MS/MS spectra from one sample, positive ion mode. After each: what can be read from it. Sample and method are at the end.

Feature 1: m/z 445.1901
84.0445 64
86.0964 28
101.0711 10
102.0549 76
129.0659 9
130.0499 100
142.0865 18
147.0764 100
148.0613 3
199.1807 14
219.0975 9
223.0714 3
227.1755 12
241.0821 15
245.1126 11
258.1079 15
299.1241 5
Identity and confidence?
Reads as magnesium adduct ion (MgC16H36NO9Cl+). tR 93 s.

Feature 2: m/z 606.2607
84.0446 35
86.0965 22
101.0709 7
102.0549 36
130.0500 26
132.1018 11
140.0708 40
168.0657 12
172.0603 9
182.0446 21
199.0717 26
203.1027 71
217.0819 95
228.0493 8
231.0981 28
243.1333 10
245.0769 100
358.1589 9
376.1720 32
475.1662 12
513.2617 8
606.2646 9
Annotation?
Likely formula C24H39N5O13 ([M+H]+, ion C24H40N5O13+). tR 96 s.
Fragment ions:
  84.0446 C4H6NO+
  86.0965 C5H12N+
  101.0709 C4H9N2O+
  102.0549 C4H8NO2+
  130.0500 C5H8NO3+
  132.1018 C6H14NO2+
  140.0708 C7H10NO2+
  168.0657 C8H10NO3+
  172.0603 C7H10NO4+
  182.0446 C8H8NO4+
  199.0717 C8H11N2O4+
  203.1027 C8H15N2O4+
  217.0819 C8H13N2O5+
  231.0981 C9H15N2O5+
  243.1333 C11H19N2O4+
  245.0769 C9H13N2O6+
  376.1720 C15H26N3O8+
  475.1662 C18H27N4O11+ (loss of C6H13NO2)
  606.2646 C24H40N5O13+ (precursor)

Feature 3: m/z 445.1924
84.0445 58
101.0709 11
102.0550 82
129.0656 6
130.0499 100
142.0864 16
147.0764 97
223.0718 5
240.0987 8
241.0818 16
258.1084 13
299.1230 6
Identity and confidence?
Reads as magnesium adduct ion (MgC16H36NO9Cl+). tR 98 s.

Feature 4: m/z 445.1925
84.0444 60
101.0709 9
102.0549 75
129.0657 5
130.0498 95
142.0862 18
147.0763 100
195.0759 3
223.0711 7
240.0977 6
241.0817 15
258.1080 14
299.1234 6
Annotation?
Reads as magnesium adduct ion (MgC16H36NO9Cl+). tR 104 s.

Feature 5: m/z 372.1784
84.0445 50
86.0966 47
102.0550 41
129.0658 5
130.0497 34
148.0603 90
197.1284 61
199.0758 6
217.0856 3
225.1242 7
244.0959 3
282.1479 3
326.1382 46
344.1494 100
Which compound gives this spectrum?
Likely formula C16H25N3O7 ([M+H]+, ion C16H26N3O7+). Likely class: Polypeptides. tR 107 s.
Fragment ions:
  84.0445 C4H6NO+
  86.0966 C5H12N+
  102.0550 C4H8NO2+
  129.0658 C5H9N2O2+
  130.0497 C5H8NO3+
  148.0603 C5H10NO4+
  197.1284 C10H17N2O2+ (loss of C6H9NO5)
  199.0758 C13H11O2+ (loss of C3H15N3O5)
  225.1242 C11H17N2O3+ (loss of C5H9NO4)
Structure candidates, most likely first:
  CC(C)CC(NC(=O)C1CCC(=O)N1)C(=O)NC(CCC(=O)O)C(=O)O as [M+H]+ (in silico): 15%
  Glu-Leu-Glu, CC(C)CC(NC(=O)C(N)CCC(=O)O)C(=O)NC(CCC(=O)O)C(=O)O as [M+H-H2O]+: 10%
  other: 75%

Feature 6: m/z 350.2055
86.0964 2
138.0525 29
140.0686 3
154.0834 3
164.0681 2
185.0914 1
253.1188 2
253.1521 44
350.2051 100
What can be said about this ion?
Likely formula C16H29N3O4 ([M+Na]+, ion C16H29N3NaO4+). tR 107 s.
Fragment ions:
  86.0964 C5H12N+
  138.0525 C5H9NNaO2+
  140.0686 C5H11NNaO2+
  154.0834 C6H13NNaO2+ (loss of C10H16N2O2)
  164.0681 C7H11NNaO2+ (loss of C9H18N2O2)
  253.1521 C11H22N2NaO3+ (loss of C5H7NO)
  350.2051 C16H29N3NaO4+ (precursor)
Structure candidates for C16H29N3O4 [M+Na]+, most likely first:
  Val-Leu-Pro, CC(C)CC(NC(=O)C(N)C(C)C)C(=O)N1CCCC1C(=O)O: 22%
  Val-Ile-Pro, CCC(C)C(NC(=O)C(N)C(C)C)C(=O)N1CCCC1C(=O)O: 14%
  other: 64%

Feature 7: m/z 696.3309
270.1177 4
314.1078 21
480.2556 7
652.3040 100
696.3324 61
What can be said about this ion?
Likely formula C32H47N7O9 ([M+Na]+, ion C32H47N7NaO9+). This scan alone may not settle the call. tR 110 s.
Fragment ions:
  314.1078 C9H17N5NaO6+
  652.3040 C30H43N7NaO8+ (loss of C2H4O)
  696.3324 C32H47N7NaO9+ (precursor)
Structure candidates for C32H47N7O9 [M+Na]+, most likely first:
  CC(N)C(=O)NC(C(=O)N1CCCC1C(=O)NC(Cc1ccc(O)cc1)C(=O)N1CCCC1C(=O)NC(CCC(N)=O)C(=O)O)C(C)C: 31%
  CC(=O)NCCCCC(N)C(=O)N1CCCC1C(=O)NC(Cc1ccc(O)cc1)C(=O)N1CCCC1C(=O)NC(CCC(N)=O)C(=O)O (in silico): 4%
  other: 65%

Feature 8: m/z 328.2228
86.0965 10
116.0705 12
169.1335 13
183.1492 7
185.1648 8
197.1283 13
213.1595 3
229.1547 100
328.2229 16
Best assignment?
Likely formula C16H29N3O4 ([M+H]+, ion C16H30N3O4+). tR 113 s.
Fragment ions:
  86.0965 C5H12N+
  116.0705 C5H10NO2+
  169.1335 C9H17N2O+ (loss of C7H13NO3)
  183.1492 C10H19N2O+ (loss of C6H11NO3)
  185.1648 C10H21N2O+ (loss of C6H9NO3)
  197.1283 C10H17N2O2+ (loss of C6H13NO2)
  229.1547 C11H21N2O3+ (loss of C5H9NO)
  328.2229 C16H30N3O4+ (precursor)
Structure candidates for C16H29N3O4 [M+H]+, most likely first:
  Val-Leu-Pro, CC(C)CC(NC(=O)C(N)C(C)C)C(=O)N1CCCC1C(=O)O: 30%
  Val-Ile-Pro, CCC(C)C(NC(=O)C(N)C(C)C)C(=O)N1CCCC1C(=O)O: 11%
  Diprotin B, CC(C)CC(NC(=O)C1CCCN1C(=O)C(N)C(C)C)C(=O)O: 6%
  Leu-Val-Pro, CC(C)CC(N)C(=O)NC(C(=O)N1CCCC1C(=O)O)C(C)C: 3%
  CCC(C)C(NC(=O)C1CCCN1C(=O)C(N)C(C)C)C(=O)O: 3%
  other: 47%

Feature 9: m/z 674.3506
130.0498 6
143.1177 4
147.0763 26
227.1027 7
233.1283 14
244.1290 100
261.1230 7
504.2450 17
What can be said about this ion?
Tentatively CC(N)C(=O)NC(C(=O)N1CCCC1C(=O)NC(Cc1ccc(O)cc1)C(=O)N1CCCC1C(=O)NC(CCC(N)=O)C(=O)O)C(C)C or a related isomer (C32H47N7O9, [M+H]+). tR 117 s.
Fragment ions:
  130.0498 C5H8NO3+
  147.0763 C5H11N2O3+
  227.1027 C10H15N2O4+
  233.1283 C13H17N2O2+
  244.1290 C10H18N3O4+
  261.1230 C14H17N2O3+
  504.2450 C24H34N5O7+ (loss of C8H14N2O2)
Structure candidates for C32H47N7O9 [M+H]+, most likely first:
  CC(N)C(=O)NC(C(=O)N1CCCC1C(=O)NC(Cc1ccc(O)cc1)C(=O)N1CCCC1C(=O)NC(CCC(N)=O)C(=O)O)C(C)C: 52%
  other: 48%

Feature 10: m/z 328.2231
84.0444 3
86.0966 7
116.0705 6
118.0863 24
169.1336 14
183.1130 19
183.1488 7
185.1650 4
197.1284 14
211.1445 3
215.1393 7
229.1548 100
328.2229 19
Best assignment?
Tentatively Ile-Pro-Val, CCC(C)C(N)C(=O)N1CCCC1C(=O)NC(C(=O)O)C(C)C or a related isomer (C16H29N3O4, [M+H]+). tR 118 s.
Fragment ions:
  86.0966 C5H12N+
  116.0705 C5H10NO2+
  118.0863 C5H12NO2+
  169.1336 C9H17N2O+ (loss of C7H13NO3)
  183.1130 C9H15N2O2+ (loss of C7H15NO2)
  183.1488 C10H19N2O+ (loss of C6H11NO3)
  197.1284 C10H17N2O2+ (loss of C6H13NO2)
  215.1393 C10H19N2O3+ (loss of C6H11NO)
  229.1548 C11H21N2O3+ (loss of C5H9NO)
  328.2229 C16H30N3O4+ (precursor)
Structure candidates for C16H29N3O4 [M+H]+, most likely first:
  CCC(C)C(NC(=O)C1CCCN1C(=O)C(N)C(C)C)C(=O)O: 29%
  Diprotin B, CC(C)CC(NC(=O)C1CCCN1C(=O)C(N)C(C)C)C(=O)O: 26%
  Ile-Pro-Val, CCC(C)C(N)C(=O)N1CCCC1C(=O)NC(C(=O)O)C(C)C: 5%
  other: 40%

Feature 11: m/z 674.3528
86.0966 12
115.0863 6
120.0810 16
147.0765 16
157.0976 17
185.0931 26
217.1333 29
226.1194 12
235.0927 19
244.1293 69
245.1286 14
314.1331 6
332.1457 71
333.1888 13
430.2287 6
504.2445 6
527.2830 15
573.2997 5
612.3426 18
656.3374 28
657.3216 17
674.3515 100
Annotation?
Tentative composition C32H48N7O9+. tR 120 s.
Fragment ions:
  86.0966 C5H12N+
  115.0863 C5H11N2O+
  120.0810 C8H10N+
  147.0765 C5H11N2O3+
  157.0976 C7H13N2O2+
  185.0931 C8H13N2O3+
  217.1333 C13H17N2O+
  226.1194 C10H16N3O3+
  235.0927 C8H15N2O6+
  244.1293 C10H18N3O4+
  245.1286 C14H17N2O2+
  333.1888 C12H25N6O5+
  430.2287 C18H32N5O7+
  504.2445 C24H34N5O7+ (loss of C8H14N2O2)
  527.2830 C23H39N6O8+ (loss of C9H9NO)
  657.3216 C32H45N6O9+ (loss of NH3)
  674.3515 C32H48N7O9+ (precursor)

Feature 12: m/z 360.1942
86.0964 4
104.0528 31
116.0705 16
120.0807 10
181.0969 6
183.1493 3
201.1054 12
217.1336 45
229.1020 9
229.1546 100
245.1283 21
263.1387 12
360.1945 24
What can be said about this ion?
Likely formula C16H29N3O4S ([M+H]+, ion C16H30N3O4S+). tR 126 s.
Fragment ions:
  104.0528 C4H10NS+
  116.0705 C5H10NO2+
  120.0807 C8H10N+
  181.0969 C9H13N2O2+ (loss of C7H17NO2S)
  201.1054 C9H17N2OS+ (loss of C7H13NO3)
  217.1336 C13H17N2O+ (loss of C3H13NO3S)
  229.1546 C11H21N2O3+ (loss of C5H9NOS)
  245.1283 C14H17N2O2+ (loss of C2H13NO2S)
  263.1387 C14H19N2O3+ (loss of C2H11NOS)
  360.1945 C16H30N3O4S+ (precursor)
Structure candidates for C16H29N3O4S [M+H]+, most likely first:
  Met-Pro-Ile, CCC(C)C(NC(=O)C1CCCN1C(=O)C(N)CCSC)C(=O)O: 26%
  Met-Pro-Leu, CSCCC(N)C(=O)N1CCCC1C(=O)NC(CC(C)C)C(=O)O: 21%
  other: 53%

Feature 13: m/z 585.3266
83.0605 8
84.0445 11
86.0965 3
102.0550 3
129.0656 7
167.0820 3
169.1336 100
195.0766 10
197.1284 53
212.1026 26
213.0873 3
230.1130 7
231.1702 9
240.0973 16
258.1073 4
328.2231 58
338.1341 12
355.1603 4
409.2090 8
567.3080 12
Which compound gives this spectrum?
Tentatively CC(C)CC(NC(=O)C(NC(=O)C1CCCN1C(=O)C(CCC(=O)O)NC(=O)C(N)CCC(N)=O)C(C)C)C(=O)O or a related isomer (C26H44N6O9, [M+H]+). Likely class: Carboxylic acids and derivatives. tR 131 s.
Fragment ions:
  83.0605 C4H7N2+
  84.0445 C4H6NO+
  129.0656 C5H9N2O2+
  169.1336 C9H17N2O+
  195.0766 C9H11N2O3+
  197.1284 C10H17N2O2+
  212.1026 C9H14N3O3+
  230.1130 C9H16N3O4+
  231.1702 C11H23N2O3+
  240.0973 C10H14N3O4+
  328.2231 C16H30N3O4+
  338.1341 C15H20N3O6+
  409.2090 C19H29N4O6+ (loss of C7H16N2O3)
Structure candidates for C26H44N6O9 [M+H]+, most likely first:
  CC(C)CC(NC(=O)C(NC(=O)C1CCCN1C(=O)C(CCC(=O)O)NC(=O)C(N)CCC(N)=O)C(C)C)C(=O)O: 34%
  other: 66%

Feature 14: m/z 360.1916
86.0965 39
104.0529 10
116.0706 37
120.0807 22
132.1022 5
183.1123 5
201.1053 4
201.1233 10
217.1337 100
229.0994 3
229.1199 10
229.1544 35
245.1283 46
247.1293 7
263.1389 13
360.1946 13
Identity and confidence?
[M+H]+ of C19H25N3O4; probably Pro-Phe-Pro, O=C(NC(Cc1ccccc1)C(=O)N1CCCC1C(=O)O)C1CCCN1 or a near isomer. Likely class: Polypeptides. tR 133 s.
Fragment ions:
  86.0965 C5H12N+
  116.0706 C5H10NO2+
  120.0807 C8H10N+
  132.1022 C6H14NO2+
  183.1123 C9H15N2O2+ (loss of C10H11NO2)
  201.1233 C9H17N2O3+ (loss of C10H9NO)
  217.1337 C13H17N2O+ (loss of C6H9NO3)
  229.1544 C11H21N2O3+ (loss of C8H5NO)
  245.1283 C14H17N2O2+ (loss of C5H9NO2)
  263.1389 C14H19N2O3+ (loss of C5H7NO)
  360.1946 C19H26N3O4+ (precursor)
Structure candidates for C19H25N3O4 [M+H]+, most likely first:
  Pro-Phe-Pro, O=C(NC(Cc1ccccc1)C(=O)N1CCCC1C(=O)O)C1CCCN1: 75%
  Phe-Pro-Pro, NC(Cc1ccccc1)C(=O)N1CCCC1C(=O)N1CCCC1C(=O)O: 8%
  other: 17%

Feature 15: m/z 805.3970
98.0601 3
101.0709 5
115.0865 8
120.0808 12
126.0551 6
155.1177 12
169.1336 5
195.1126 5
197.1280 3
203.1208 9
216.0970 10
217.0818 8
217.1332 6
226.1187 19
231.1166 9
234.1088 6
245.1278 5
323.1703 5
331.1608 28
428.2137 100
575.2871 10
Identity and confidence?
Low-mass fragments fit 155.1177 C8H15N2O+, 126.0551 C6H8NO2+, 120.0808 C8H10N+, 115.0865 C5H11N2O+, 101.0709 C4H9N2O+. No confident formula. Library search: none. tR 134 s.

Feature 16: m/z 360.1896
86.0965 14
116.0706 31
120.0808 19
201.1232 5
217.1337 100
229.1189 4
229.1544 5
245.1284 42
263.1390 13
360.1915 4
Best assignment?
Tentative composition C19H26N3O4+. tR 135 s.
Fragment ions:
  86.0965 C5H12N+
  116.0706 C5H10NO2+
  120.0808 C8H10N+
  201.1232 C9H17N2O3+ (loss of C10H9NO)
  217.1337 C13H17N2O+ (loss of C6H9NO3)
  229.1189 C10H17N2O4+ (loss of C9H9N)
  229.1544 C11H21N2O3+ (loss of C8H5NO)
  245.1284 C14H17N2O2+ (loss of C5H9NO2)
  263.1390 C14H19N2O3+ (loss of C5H7NO)
  360.1915 C19H26N3O4+ (precursor)
Structure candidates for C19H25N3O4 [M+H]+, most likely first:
  Pro-Phe-Pro, O=C(NC(Cc1ccccc1)C(=O)N1CCCC1C(=O)O)C1CCCN1: 13%
  Phe-Pro-Pro, NC(Cc1ccccc1)C(=O)N1CCCC1C(=O)N1CCCC1C(=O)O: 10%
  other: 77%

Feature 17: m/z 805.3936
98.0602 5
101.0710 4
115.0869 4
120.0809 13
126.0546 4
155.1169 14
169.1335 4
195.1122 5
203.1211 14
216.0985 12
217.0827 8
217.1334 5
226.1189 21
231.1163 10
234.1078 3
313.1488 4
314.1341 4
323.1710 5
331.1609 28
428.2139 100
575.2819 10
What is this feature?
Likely formula C37H56N8O10S ([M+H]+, ion C37H57N8O10S+). tR 136 s.
Fragment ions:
  98.0602 C5H8NO+
  115.0869 C5H11N2O+
  120.0809 C8H10N+
  126.0546 C6H8NO2+
  195.1122 C10H15N2O2+
  203.1211 C9H19N2OS+
  217.1334 C13H17N2O+
  226.1189 C10H16N3O3+

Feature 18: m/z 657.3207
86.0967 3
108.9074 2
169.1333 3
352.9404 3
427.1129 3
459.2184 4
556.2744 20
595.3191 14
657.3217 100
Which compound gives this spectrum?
Likely formula C30H46N6O9 ([M+Na]+, ion C30H46N6NaO9+). Likely class: Polypeptides. tR 139 s.
Fragment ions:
  86.0967 C5H12N+
  169.1333 C9H17N2O+
  427.1129 C19H20N2NaO8+
  657.3217 C30H46N6NaO9+ (precursor)

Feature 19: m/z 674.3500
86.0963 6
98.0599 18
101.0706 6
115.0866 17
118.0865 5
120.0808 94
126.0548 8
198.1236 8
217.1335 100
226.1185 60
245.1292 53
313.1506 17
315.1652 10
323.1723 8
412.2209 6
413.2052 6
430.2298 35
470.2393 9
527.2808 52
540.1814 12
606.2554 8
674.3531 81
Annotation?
[M+H]+ of C32H47N7O9; probably CC(C)C(NC(=O)C(CO)NC(=O)C(CCC(N)=O)NC(=O)C1CCCN1C(=O)C1CCCN1C(=O)C(N)Cc1ccccc1)C(=O)O or a near isomer. Likely class: Polypeptides. tR 140 s.
Fragment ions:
  86.0963 C5H12N+
  98.0599 C5H8NO+
  101.0706 C4H9N2O+
  115.0866 C5H11N2O+
  118.0865 C5H12NO2+
  120.0808 C8H10N+
  126.0548 C6H8NO2+
  198.1236 C9H16N3O2+
  217.1335 C13H17N2O+
  226.1185 C10H16N3O3+
  245.1292 C14H17N2O2+
  323.1723 C15H23N4O4+
  430.2298 C18H32N5O7+
  527.2808 C23H39N6O8+ (loss of C9H9NO)
  674.3531 C32H48N7O9+ (precursor)
Structure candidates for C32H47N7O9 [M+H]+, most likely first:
  CC(C)C(NC(=O)C(CO)NC(=O)C(CCC(N)=O)NC(=O)C1CCCN1C(=O)C1CCCN1C(=O)C(N)Cc1ccccc1)C(=O)O: 74%
  other: 26%

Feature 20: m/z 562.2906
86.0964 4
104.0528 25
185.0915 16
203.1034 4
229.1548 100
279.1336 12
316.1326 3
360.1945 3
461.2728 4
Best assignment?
Likely formula C24H43N5O8S ([M+H]+, ion C24H44N5O8S+). This scan alone may not settle the call. tR 146 s.
Fragment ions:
  104.0528 C4H10NS+
  185.0915 C8H13N2O3+
  229.1548 C11H21N2O3+
  279.1336 C14H19N2O4+

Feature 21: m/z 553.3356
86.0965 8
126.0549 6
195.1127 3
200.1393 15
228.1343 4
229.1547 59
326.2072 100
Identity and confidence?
Tentatively CCC(C)C(NC(=O)C(N)CC(N)=O)C(=O)N1CCCC1C(=O)N1CCCC1C(=O)NC(CC(C)C)C(=O)O or a related isomer (C26H44N6O7, [M+H]+). Likely class: Polypeptides. tR 150 s.
Fragment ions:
  86.0965 C5H12N+
  126.0549 C6H8NO2+
  200.1393 C9H18N3O2+
  228.1343 C10H18N3O3+
  229.1547 C11H21N2O3+
  326.2072 C16H28N3O4+
Structure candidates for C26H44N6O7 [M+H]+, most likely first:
  CCC(C)C(NC(=O)C(N)CC(N)=O)C(=O)N1CCCC1C(=O)N1CCCC1C(=O)NC(CC(C)C)C(=O)O: 30%
  CCC(C)C(NC(=O)C1CCCN1C(=O)C1CCCN1C(=O)C(NC(=O)C(N)CC(N)=O)C(C)CC)C(=O)O (in silico): 10%
  other: 60%

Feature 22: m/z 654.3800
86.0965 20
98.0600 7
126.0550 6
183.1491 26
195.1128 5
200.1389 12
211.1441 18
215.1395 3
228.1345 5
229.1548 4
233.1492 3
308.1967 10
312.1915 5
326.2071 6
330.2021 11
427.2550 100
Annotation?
Tentatively CCC(C)C(NC(=O)C(N)CC(N)=O)C(=O)N1CCCC1C(=O)N1CCCC1C(=O)NC(CC(C)C)C(=O)NC(C(=O)O)C(C)O or a related isomer (C30H51N7O9, [M+H]+). Likely class: Polypeptides. tR 151 s.
Fragment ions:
  86.0965 C5H12N+
  98.0600 C5H8NO+
  126.0550 C6H8NO2+
  183.1491 C10H19N2O+
  195.1128 C10H15N2O2+
  200.1389 C9H18N3O2+
  211.1441 C11H19N2O2+
  228.1345 C10H18N3O3+
  308.1967 C16H26N3O3+
  312.1915 C15H26N3O4+
  326.2071 C16H28N3O4+
  330.2021 C15H28N3O5+
  427.2550 C20H35N4O6+
Structure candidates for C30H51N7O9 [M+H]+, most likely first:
  CCC(C)C(NC(=O)C(N)CC(N)=O)C(=O)N1CCCC1C(=O)N1CCCC1C(=O)NC(CC(C)C)C(=O)NC(C(=O)O)C(C)O: 51%
  CC(C)CC(NC(=O)C1CCCN1C(=O)C1CCCN1C(=O)C(CC(C)C)NC(=O)C(N)CC(N)=O)C(=O)NC(C(=O)O)C(C)O: 6%
  CCC(C)C(NC(=O)C1CCCN1C(=O)C1CCCN1C(=O)C(NC(=O)C(N)CC(N)=O)C(C)CC)C(=O)NC(C(=O)O)C(C)O (in silico): 3%
  other: 40%

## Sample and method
Organisms in the study include: Pseudomonas, Bacillus
Instrument: Q Exactive
Preparation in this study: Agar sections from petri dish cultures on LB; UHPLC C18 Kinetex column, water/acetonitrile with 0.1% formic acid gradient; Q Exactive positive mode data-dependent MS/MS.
Medium: LB agar
Time: 24 h
Project: Pseud Bac timecourse 2
Repository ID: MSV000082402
